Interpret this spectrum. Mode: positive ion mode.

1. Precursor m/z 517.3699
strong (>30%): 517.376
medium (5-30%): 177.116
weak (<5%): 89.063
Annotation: Composition C26H54NaO8+; not identified further. This ion alone may not settle the call. Elutes at 7.4 min.

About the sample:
Source: Homo sapiens
Acquired on: maXis
Preparation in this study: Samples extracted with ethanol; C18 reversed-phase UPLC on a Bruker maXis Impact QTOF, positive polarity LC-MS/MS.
Clinical group: healthy late preterm infant
Material: feces
Method: C18 RP-UPLC maXis Impact positive mode
Keywords: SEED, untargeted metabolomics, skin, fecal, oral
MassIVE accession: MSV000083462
